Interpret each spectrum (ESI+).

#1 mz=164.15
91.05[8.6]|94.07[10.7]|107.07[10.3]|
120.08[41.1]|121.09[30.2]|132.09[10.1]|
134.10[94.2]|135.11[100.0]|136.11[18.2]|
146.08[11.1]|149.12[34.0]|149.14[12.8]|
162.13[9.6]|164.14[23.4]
C11H18N+; most likely C11H17N as [M+H]+. No structure assigned. RT = 10.2 min

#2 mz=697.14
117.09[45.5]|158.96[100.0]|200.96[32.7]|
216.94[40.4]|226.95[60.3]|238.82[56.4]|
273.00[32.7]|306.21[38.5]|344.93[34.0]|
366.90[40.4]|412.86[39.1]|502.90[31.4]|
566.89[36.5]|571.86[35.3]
Likely inorganic or metal-containing ion. Confidence 0.65. RT = 10.2 min

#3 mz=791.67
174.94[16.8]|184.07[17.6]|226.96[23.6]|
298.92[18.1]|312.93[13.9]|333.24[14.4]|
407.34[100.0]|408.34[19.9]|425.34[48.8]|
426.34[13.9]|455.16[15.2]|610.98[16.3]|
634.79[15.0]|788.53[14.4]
Ion formula probably C54H88NaO2+. This scan alone may not settle the call. RT = 10.3 min

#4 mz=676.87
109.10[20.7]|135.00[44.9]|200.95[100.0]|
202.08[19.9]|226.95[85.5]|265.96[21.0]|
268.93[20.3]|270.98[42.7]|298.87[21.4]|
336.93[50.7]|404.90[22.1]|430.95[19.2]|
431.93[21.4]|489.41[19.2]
Likely inorganic or metal-containing ion. Confidence 0.65. RT = 10.3 min

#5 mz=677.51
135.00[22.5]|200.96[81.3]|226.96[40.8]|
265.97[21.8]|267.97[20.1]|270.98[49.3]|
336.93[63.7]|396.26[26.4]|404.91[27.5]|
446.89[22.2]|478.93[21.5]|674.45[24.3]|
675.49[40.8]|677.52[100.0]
Likely inorganic or metal-containing ion. Confidence 0.65. RT = 10.4 min

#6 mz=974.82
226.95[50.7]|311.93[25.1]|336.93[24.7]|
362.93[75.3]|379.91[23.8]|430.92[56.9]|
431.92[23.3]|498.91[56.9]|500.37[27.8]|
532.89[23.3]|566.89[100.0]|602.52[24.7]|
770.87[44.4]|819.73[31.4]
Ion formula probably C63H108NO6+. RT = 10.4 min

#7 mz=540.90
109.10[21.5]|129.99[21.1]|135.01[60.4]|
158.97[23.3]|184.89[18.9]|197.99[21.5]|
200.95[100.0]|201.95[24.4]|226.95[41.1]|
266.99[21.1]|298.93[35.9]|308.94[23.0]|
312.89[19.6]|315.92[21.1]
Likely inorganic or metal-containing ion. Confidence 0.65. RT = 10.5 min

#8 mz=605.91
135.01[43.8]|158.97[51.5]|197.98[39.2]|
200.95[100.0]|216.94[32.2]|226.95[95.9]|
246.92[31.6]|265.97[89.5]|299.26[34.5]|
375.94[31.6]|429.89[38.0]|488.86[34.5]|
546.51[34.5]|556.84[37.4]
Likely inorganic or metal-containing ion. Confidence 0.65. RT = 10.6 min

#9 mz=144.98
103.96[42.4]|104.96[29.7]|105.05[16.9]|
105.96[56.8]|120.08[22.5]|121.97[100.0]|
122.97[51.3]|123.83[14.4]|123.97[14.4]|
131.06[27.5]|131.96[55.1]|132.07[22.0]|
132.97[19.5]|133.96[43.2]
Likely inorganic or metal-containing ion. Confidence 0.65. RT = 10.7 min

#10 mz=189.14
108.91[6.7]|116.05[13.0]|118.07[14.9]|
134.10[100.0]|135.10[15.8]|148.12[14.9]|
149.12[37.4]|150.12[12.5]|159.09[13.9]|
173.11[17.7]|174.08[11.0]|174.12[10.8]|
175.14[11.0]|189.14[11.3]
Ion formula probably C12H17N2+. This scan alone may not settle the call. RT = 10.7 min

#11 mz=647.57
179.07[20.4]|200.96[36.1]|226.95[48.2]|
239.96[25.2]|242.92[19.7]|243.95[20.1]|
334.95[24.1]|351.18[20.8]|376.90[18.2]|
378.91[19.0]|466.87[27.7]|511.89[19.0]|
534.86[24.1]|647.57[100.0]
Likely inorganic or metal-containing ion. Confidence 0.65. RT = 10.8 min

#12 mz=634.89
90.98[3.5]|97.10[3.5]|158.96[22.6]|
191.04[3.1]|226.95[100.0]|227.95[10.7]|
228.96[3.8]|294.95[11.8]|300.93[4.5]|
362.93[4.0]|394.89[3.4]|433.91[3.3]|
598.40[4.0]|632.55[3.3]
Likely inorganic or metal-containing ion. Confidence 0.80. RT = 10.9 min

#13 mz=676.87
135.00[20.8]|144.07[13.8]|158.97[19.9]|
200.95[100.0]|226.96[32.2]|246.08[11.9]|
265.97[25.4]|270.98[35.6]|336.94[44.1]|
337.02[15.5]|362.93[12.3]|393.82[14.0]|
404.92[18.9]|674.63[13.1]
Likely inorganic or metal-containing ion. Confidence 0.65. RT = 11.0 min

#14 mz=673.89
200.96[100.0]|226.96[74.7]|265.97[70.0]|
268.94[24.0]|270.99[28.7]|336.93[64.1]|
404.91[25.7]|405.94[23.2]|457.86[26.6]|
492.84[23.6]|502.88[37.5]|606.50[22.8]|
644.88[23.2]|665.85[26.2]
Likely inorganic or metal-containing ion. Confidence 0.65. RT = 11.0 min

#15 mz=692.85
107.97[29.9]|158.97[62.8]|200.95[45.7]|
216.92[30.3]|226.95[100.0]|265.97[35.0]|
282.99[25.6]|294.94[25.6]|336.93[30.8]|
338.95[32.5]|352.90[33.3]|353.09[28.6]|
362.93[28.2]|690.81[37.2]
Likely inorganic or metal-containing ion. Confidence 0.65. RT = 11.1 min

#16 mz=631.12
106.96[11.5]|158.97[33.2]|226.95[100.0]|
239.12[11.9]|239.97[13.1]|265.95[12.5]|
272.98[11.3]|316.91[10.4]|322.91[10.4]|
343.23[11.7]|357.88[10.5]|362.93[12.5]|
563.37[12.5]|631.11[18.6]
Likely inorganic or metal-containing ion. Confidence 0.65. RT = 11.1 min

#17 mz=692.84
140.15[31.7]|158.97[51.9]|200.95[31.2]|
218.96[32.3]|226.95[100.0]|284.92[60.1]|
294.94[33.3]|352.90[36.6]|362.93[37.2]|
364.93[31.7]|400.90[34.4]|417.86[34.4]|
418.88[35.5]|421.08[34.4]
Likely inorganic or metal-containing ion. Confidence 0.65. RT = 11.2 min

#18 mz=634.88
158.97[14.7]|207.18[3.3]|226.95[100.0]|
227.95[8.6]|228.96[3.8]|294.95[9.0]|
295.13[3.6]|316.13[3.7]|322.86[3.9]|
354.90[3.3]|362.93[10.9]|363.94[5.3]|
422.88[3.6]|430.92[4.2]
Likely inorganic or metal-containing ion. Confidence 0.80. RT = 11.4 min

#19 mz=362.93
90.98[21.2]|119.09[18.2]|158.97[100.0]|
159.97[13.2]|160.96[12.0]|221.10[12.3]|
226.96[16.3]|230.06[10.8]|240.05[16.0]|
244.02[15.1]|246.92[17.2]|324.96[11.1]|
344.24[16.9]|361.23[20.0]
Likely inorganic or metal-containing ion. This scan alone may not settle the call. Confidence 0.74. RT = 11.5 min

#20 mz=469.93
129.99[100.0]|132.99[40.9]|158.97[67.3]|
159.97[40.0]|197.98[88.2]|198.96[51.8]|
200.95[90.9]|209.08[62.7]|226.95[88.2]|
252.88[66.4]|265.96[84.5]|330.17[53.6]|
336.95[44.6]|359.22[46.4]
Likely inorganic or metal-containing ion. Confidence 0.65. RT = 11.7 min

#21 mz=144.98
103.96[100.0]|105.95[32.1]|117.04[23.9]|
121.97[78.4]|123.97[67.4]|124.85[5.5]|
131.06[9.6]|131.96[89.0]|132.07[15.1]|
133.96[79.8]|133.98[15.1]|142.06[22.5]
Likely inorganic or metal-containing ion. Confidence 0.80. RT = 11.8 min

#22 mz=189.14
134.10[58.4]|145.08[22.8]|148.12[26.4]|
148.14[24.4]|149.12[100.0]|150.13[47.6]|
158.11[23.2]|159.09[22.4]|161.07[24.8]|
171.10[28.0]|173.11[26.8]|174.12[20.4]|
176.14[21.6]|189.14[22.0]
Ion formula probably C12H17N2+. This scan alone may not settle the call. RT = 11.8 min

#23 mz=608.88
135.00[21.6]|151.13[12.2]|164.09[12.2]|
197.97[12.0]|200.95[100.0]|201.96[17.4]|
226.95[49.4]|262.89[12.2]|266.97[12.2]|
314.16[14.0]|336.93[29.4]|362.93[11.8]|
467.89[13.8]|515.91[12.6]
Likely inorganic or metal-containing ion. Confidence 0.65. RT = 11.9 min

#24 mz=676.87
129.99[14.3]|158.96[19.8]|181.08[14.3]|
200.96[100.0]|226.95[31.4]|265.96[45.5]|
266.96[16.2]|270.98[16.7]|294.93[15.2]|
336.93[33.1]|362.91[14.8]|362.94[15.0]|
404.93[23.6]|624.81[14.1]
Likely inorganic or metal-containing ion. Confidence 0.65. RT = 11.9 min

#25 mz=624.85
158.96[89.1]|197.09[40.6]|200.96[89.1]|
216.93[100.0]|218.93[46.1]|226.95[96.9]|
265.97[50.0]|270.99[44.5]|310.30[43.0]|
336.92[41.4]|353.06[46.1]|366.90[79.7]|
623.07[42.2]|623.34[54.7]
Likely inorganic or metal-containing ion. Confidence 0.65. RT = 11.9 min

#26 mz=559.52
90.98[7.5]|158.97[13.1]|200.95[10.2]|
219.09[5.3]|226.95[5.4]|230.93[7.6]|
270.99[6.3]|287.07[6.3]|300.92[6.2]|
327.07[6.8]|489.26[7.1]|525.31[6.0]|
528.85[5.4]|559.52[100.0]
Likely inorganic or metal-containing ion. Confidence 0.65. RT = 12.0 min

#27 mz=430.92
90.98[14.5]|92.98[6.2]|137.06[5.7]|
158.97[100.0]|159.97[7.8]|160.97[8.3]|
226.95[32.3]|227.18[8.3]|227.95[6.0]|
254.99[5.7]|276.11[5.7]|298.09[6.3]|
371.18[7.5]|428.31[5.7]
Likely inorganic or metal-containing ion. Confidence 0.80. RT = 12.0 min

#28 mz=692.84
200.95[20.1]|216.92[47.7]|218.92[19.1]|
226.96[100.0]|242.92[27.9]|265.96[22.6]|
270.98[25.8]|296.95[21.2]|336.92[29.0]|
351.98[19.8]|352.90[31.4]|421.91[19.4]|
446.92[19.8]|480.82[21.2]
Likely inorganic or metal-containing ion. Confidence 0.65. RT = 12.0 min

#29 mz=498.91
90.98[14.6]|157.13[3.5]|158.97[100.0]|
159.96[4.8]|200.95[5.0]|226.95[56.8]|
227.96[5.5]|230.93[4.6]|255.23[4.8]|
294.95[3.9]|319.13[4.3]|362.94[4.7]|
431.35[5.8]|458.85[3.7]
Likely inorganic or metal-containing ion. Confidence 0.80. RT = 12.1 min
